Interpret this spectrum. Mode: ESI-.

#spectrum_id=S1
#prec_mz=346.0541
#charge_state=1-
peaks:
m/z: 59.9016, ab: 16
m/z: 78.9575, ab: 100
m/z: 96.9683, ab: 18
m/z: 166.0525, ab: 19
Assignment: [M-H]- of C10H14N5O7P; best candidate, uncertain: adenosine 5'-monophosphate, Nc1ncnc2c1ncn2C1OC(COP(=O)(O)O)C(O)C1O. Some main peaks are unassigned, so the spectrum may be mixed. Retention 11.4 min. Energy setting: 35.

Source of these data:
Species: Mus musculus
Acquired on: Thermo Q Exactive Orbitrap
Study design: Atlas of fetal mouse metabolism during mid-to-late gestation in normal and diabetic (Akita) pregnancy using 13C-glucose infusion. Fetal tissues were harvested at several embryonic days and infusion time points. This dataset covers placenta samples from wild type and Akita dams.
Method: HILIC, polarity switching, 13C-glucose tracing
Material: placenta
Genotype: Akita (diabetic dam)
Sample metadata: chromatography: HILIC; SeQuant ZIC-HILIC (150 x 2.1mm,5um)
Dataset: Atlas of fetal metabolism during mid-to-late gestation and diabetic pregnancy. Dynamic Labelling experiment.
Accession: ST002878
